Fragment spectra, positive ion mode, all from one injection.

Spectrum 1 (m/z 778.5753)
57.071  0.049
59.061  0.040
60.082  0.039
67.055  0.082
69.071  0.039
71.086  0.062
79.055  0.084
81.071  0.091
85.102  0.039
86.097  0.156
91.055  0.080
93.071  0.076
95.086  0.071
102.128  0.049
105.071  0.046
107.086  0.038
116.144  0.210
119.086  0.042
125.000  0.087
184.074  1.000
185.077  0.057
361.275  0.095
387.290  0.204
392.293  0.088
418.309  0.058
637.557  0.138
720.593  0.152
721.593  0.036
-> Ion formula probably C45H81NO7P+. A better scan would help confirm this. Eluted at 802 s.
Peak formulas, by exact mass: 418.309 C22H45NO4P+; 392.293 C20H43NO4P+; 387.290 C25H39O3+; 361.275 C23H37O3+; 125.000 C2H6O4P+; 119.086 C9H11+; 116.144 C7H18N+; 105.071 C8H9+; 102.128 C6H16N+; 95.086 C7H11+; 93.071 C7H9+; 91.055 C7H7+; 86.097 C5H12N+; 81.071 C6H9+; 79.055 C6H7+; 71.086 C5H11+; 67.055 C5H7+; 57.071 C4H9+

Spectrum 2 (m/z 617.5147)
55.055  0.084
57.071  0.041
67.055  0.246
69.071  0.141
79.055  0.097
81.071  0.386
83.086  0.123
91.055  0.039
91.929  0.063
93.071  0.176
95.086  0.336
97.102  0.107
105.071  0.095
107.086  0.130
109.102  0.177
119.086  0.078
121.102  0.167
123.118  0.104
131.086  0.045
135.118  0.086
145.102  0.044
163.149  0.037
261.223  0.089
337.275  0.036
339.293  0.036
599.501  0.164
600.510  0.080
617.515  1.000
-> Ion formula probably C39H69O5+. Eluted at 787 s.
Peak formulas, by exact mass: 617.515 C39H69O5+ precursor; 600.510 C39H68O4+•; 339.293 C21H39O3+; 337.275 C21H37O3+; 261.223 C18H29O+; 163.149 C12H19+; 145.102 C11H13+; 135.118 C10H15+; 131.086 C10H11+; 123.118 C9H15+; 121.102 C9H13+; 119.086 C9H11+; 109.102 C8H13+; 107.086 C8H11+; 105.071 C8H9+; 97.102 C7H13+; 95.086 C7H11+; 93.071 C7H9+; 91.055 C7H7+; 83.086 C6H11+; 81.071 C6H9+; 79.055 C6H7+; 69.071 C5H9+; 67.055 C5H7+; 57.071 C4H9+; 55.055 C4H7+

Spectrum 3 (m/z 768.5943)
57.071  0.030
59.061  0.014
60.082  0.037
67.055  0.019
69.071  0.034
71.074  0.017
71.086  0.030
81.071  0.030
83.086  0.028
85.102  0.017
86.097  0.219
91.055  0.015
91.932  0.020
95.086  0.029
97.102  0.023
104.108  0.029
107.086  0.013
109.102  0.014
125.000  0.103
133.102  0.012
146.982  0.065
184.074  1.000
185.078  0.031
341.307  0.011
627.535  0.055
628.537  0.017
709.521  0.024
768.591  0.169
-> Ion formula probably C44H83NO7P+. Eluted at 800 s.
Peak formulas, by exact mass: 768.591 C44H83NO7P+ precursor; 627.535 C41H71O4+ (C3H12NO3P lost); 125.000 C2H6O4P+; 86.097 C5H12N+

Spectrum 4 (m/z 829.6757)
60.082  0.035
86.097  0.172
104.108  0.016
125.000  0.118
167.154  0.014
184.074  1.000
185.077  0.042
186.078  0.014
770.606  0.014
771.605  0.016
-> Ion formula probably C47H94N2O7P+. Eluted at 790 s.
Peak formulas, by exact mass: 125.000 C2H6O4P+; 86.097 C5H12N+

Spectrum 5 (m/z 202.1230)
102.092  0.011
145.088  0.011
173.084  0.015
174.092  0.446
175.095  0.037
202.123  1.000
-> [M+H]+ of C13H15NO; best candidate, uncertain: 6-ethoxy-2,4-dimethylquinoline, CCOc1ccc2nc(C)cc(C)c2c1. Eluted at 795 s.
Peak formulas, by exact mass: 202.123 C13H16NO+ precursor; 174.092 C11H12NO+ (C2H4 lost)
Candidates for C13H15NO [M+H]+, with the chance of each: 0.67 6-ethoxy-2,4-dimethylquinoline, CCOc1ccc2nc(C)cc(C)c2c1; 0.33 something else

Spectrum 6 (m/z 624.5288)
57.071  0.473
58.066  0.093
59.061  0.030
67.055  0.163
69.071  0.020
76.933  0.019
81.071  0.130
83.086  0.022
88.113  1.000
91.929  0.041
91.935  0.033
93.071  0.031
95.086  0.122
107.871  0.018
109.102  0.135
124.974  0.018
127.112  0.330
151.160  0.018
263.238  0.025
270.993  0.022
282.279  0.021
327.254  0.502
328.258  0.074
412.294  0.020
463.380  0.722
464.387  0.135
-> Low-mass fragments fit 109.102 C8H13+, 95.086 C7H11+, 88.113 C5H14N+, 81.071 C6H9+, 67.055 C5H7+, 58.066 C3H8N+, 57.071 C4H9+. Eluted at 791 s.

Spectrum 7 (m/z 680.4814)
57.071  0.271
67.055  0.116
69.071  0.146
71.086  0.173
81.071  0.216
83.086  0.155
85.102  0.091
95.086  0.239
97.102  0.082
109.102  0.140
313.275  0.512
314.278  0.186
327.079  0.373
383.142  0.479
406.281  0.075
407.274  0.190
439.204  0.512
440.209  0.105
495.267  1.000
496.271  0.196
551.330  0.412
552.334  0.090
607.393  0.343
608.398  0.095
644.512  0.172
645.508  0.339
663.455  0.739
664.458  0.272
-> Ion formula probably C42H67NO4P+. Another ion of the same compound would help confirm this. Eluted at 793 s.
Peak formulas, by exact mass: 663.455 C42H64O4P+ (NH3 lost); 607.393 C38H56O4P+ (C4H11N lost); 551.330 C34H48O4P+ (C8H19N lost); 495.267 C30H40O4P+ (C12H27N lost); 439.204 C26H32O4P+; 407.274 C24H40O3P+; 383.142 C22H24O4P+; 327.079 C18H16O4P+; 109.102 C8H13+; 97.102 C7H13+; 95.086 C7H11+; 85.102 C6H13+; 83.086 C6H11+; 81.071 C6H9+; 71.086 C5H11+; 69.071 C5H9+; 67.055 C5H7+; 57.071 C4H9+

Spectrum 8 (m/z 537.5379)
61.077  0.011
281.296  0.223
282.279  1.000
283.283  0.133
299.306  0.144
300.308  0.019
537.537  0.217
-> [M+H]+ of C34H68N2O2; a weak lead is N-[2-(hexadecanoylamino)ethyl]hexadecanamide, CCCCCCCCCCCCCCCC(=O)NCCNC(=O)CCCCCCCCCCCCCCC or something close to it. Eluted at 792 s.
Peak formulas, by exact mass: 537.537 C34H69N2O2+ precursor; 299.306 C18H39N2O+; 282.279 C18H36NO+; 281.296 C18H37N2+
Candidates for C34H68N2O2 [M+H]+, with the chance of each: 0.68 N-[2-(hexadecanoylamino)ethyl]hexadecanamide, CCCCCCCCCCCCCCCC(=O)NCCNC(=O)CCCCCCCCCCCCCCC; 0.32 something else

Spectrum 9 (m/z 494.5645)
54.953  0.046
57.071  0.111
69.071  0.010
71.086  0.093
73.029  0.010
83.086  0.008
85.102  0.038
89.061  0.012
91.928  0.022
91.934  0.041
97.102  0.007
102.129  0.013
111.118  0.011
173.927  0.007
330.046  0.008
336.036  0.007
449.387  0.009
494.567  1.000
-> Ion formula probably C34H72N+. A better scan would help confirm this. Eluted at 790 s.
Peak formulas, by exact mass: 494.567 C34H72N+ precursor; 111.118 C8H15+; 102.129 C6H16N+; 97.102 C7H13+; 85.102 C6H13+; 83.086 C6H11+; 71.086 C5H11+; 69.071 C5H9+; 57.071 C4H9+

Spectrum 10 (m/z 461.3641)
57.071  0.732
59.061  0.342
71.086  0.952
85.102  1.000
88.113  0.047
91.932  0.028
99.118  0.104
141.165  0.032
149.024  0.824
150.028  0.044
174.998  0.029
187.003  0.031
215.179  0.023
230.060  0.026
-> [M+H]+ of C29H48O4; a weak lead is CC(C)CCCCCCCCOC(=O)c1ccccc1C(=O)OCCCCCCCC(C)C or something close to it. Class: Benzene and substituted derivatives. Eluted at 802 s.
Peak formulas, by exact mass: 149.024 C8H5O3+; 99.118 C7H15+; 85.102 C6H13+; 71.086 C5H11+; 57.071 C4H9+
Candidates for C29H48O4 [M+H]+, with the chance of each: 0.11 CC(C)CCCCCCCCOC(=O)c1ccccc1C(=O)OCCCCCCCC(C)C; 0.08 1-O-decyl 2-O-undecyl benzene-1,2-dicarboxylate, CCCCCCCCCCCOC(=O)c1ccccc1C(=O)OCCCCCCCCCC; 0.05 CC(C)CCCCCCCCCCOC(=O)c1ccccc1C(=O)OCCCCCC(C)C; 0.04 1-O-decyl 2-O-(9-methyldecyl) benzene-1,2-dicarboxylate, CCCCCCCCCCOC(=O)c1ccccc1C(=O)OCCCCCCCCC(C)C; 0.03 2-O-(8-methylnonyl) 1-O-undecyl benzene-1,2-dicarboxylate, CCCCCCCCCCCOC(=O)c1ccccc1C(=O)OCCCCCCCC(C)C; 0.69 something else

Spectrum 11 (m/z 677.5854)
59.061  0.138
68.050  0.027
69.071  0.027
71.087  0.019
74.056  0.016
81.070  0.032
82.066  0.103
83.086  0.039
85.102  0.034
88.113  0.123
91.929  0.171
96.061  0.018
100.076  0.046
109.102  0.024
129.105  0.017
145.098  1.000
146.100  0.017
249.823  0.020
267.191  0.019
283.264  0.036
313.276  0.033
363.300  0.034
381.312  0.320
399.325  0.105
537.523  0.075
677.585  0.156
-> Ion formula probably C41H77N2O5+. Another ion of the same compound would help confirm this. Eluted at 804 s.
Peak formulas, by exact mass: 677.585 C41H77N2O5+ precursor; 399.325 C22H43N2O4+; 381.312 C22H41N2O3+; 145.098 C6H13N2O2+; 100.076 C5H10NO+; 88.113 C5H14N+; 82.066 C5H8N+; 59.061 C2H7N2+

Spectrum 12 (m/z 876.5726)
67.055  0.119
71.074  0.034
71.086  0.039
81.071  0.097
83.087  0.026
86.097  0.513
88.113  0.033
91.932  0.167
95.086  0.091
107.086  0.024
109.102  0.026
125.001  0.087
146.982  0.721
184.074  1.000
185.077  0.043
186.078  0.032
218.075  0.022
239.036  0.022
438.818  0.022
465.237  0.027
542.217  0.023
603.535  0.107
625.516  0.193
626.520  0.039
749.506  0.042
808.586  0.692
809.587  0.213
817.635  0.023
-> Low-mass fragments fit 95.086 C7H11+, 86.097 C5H12N+, 81.071 C6H9+, 67.055 C5H7+. Eluted at 799 s.

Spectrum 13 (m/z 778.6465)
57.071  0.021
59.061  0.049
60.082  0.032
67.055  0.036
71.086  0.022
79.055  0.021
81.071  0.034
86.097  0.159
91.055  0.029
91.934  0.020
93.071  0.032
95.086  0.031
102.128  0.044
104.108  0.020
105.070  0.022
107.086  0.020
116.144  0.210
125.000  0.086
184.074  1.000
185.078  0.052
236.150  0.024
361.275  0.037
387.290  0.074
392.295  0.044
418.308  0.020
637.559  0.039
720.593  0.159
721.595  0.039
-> Low-mass fragments fit 116.144 C7H18N+, 86.097 C5H12N+. Eluted at 807 s.

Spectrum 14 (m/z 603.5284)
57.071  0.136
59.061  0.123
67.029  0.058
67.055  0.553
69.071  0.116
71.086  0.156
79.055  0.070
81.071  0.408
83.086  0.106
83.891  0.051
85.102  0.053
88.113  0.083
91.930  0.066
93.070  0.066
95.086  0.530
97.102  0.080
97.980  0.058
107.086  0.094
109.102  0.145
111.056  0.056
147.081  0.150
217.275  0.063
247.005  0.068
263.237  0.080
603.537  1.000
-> Tentative formulas, best first: C34H71N2O6+ (90% of fragment height). Low-mass fragments fit 111.056 C5H7N2O+, 109.102 C8H13+, 107.086 C8H11+, 97.102 C7H13+, 95.086 C7H11+, 93.070 C7H9+, 88.113 C5H14N+, 85.102 C6H13+, 83.086 C6H11+, 81.071 C6H9+, 79.055 C6H7+, 71.086 C5H11+, 69.071 C5H9+, 67.055 C5H7+, 67.029 C3H3N2+, 59.061 C2H7N2+, 57.071 C4H9+. Eluted at 792 s.

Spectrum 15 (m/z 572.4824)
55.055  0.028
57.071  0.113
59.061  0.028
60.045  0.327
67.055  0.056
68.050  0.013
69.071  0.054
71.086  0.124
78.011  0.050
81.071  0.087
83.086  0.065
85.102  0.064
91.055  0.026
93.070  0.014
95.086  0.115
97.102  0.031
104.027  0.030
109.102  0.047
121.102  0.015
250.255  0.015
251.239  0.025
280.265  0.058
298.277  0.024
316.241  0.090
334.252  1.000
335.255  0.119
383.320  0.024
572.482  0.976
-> Tentative formulas, best first: C33H67NO4P+ (92% of fragment height). Low-mass fragments fit 95.086 C7H11+, 85.102 C6H13+, 83.086 C6H11+, 81.071 C6H9+, 71.086 C5H11+, 69.071 C5H9+, 67.055 C5H7+, 60.045 C2H6NO+, 57.071 C4H9+. Eluted at 806 s.

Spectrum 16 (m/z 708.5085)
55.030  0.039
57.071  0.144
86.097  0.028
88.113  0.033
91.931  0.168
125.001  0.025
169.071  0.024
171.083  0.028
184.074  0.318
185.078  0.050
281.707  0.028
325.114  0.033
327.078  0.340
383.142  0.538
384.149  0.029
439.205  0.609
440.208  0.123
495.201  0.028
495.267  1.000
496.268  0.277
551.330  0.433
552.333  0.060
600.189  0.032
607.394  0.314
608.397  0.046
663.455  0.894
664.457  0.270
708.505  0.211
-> Losses from the precursor: C2H7N to 663.455. Low-mass fragments fit 57.071 C4H9+. Eluted at 787 s.

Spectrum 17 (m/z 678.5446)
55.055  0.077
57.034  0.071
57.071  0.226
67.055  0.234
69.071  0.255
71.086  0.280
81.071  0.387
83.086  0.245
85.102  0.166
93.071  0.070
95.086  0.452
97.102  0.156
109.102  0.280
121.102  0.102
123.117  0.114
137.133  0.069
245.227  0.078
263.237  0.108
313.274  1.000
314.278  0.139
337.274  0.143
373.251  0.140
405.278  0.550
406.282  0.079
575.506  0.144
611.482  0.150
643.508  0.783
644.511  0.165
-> Losses from the precursor: H2O + NH3 to 643.508. Low-mass fragments fit 123.117 C9H15+, 121.102 C9H13+, 109.102 C8H13+, 97.102 C7H13+, 95.086 C7H11+, 93.071 C7H9+, 85.102 C6H13+, 83.086 C6H11+, 81.071 C6H9+, 71.086 C5H11+, 69.071 C5H9+, 67.055 C5H7+, 57.071 C4H9+, 57.034 C3H5O+, 55.055 C4H7+. Eluted at 794 s.

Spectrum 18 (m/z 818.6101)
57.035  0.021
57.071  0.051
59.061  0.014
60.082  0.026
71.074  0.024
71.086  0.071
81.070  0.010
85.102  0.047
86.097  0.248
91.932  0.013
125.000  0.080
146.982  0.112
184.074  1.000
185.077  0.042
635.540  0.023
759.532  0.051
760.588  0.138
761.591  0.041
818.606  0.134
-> Ion C48H85NO7P+, likely [M+H]+ of C48H84NO7P; structure open. Eluted at 805 s.
Peak formulas, by exact mass: 818.606 C48H85NO7P+ precursor; 759.532 C45H76O7P+ (C3H9N lost); 125.000 C2H6O4P+; 86.097 C5H12N+; 85.102 C6H13+; 71.086 C5H11+; 57.071 C4H9+

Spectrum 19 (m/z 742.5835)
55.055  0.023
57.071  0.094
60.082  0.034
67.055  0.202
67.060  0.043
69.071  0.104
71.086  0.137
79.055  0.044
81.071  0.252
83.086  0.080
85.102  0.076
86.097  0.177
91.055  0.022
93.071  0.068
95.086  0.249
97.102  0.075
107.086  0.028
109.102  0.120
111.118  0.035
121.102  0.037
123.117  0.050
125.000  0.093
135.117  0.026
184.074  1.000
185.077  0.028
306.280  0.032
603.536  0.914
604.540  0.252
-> Low-mass fragments fit 123.117 C9H15+, 109.102 C8H13+, 97.102 C7H13+, 95.086 C7H11+, 93.071 C7H9+, 86.097 C5H12N+, 85.102 C6H13+, 83.086 C6H11+, 81.071 C6H9+, 71.086 C5H11+, 69.071 C5H9+, 67.055 C5H7+, 57.071 C4H9+. Eluted at 788 s.

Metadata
Instrument: Q-Exactive
Preparation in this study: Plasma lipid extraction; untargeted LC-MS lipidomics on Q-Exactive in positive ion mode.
Sample: run type: pooled QC
Data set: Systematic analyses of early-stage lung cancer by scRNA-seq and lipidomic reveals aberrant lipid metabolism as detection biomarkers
